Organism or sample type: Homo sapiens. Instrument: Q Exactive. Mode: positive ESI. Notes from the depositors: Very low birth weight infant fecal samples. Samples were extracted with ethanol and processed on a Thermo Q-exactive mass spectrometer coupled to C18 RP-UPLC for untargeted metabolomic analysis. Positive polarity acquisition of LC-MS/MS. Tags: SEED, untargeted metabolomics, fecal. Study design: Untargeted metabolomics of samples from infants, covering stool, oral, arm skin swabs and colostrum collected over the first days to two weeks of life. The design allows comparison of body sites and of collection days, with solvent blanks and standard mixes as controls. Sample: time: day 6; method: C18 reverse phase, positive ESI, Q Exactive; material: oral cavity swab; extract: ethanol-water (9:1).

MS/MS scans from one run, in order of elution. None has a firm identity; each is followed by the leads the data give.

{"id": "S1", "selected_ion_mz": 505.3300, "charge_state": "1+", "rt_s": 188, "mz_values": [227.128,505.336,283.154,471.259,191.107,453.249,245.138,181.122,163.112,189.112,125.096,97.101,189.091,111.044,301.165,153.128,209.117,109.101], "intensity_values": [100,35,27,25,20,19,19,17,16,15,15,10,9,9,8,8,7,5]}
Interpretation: Tentatively PPG (8), CC(O)COC(C)COC(C)COC(C)COC(C)COC(C)COC(C)COC(C)CO (C24H50O9, [M+Na]+). This ion alone may not settle the call. (p = 0.52).
Peak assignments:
97.101 C7H13+
109.101 C8H13+
111.044 C6H7O2+
125.096 C8H13O+
153.128 C10H17O+
163.112 C11H15O+
181.122 C11H17O2+
189.091 C12H13O2+
189.112 C9H17O4+
191.107 C12H15O2+
209.117 C12H17O3+
227.128 C12H19O4+
301.165 C13H26NaO6+
505.336 C24H50NaO9+ (precursor)

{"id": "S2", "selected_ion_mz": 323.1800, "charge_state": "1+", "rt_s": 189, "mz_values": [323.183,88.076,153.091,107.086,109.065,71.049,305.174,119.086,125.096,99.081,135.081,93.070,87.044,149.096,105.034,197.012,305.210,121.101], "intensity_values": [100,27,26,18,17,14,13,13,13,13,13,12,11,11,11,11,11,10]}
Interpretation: By mass alone: 121.101 C9H13+, 119.086 C9H11+, 107.086 C8H11+, 93.070 C7H9+, 88.076 C4H10NO+, 87.044 C4H7O2+.

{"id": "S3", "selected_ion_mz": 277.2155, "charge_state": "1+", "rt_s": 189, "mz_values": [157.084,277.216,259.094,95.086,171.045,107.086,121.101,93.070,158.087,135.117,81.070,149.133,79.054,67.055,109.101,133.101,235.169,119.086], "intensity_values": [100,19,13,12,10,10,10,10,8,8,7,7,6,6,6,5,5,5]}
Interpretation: Composition C18H29O2+; not identified further. Some main peaks are unassigned, so the spectrum may be mixed.
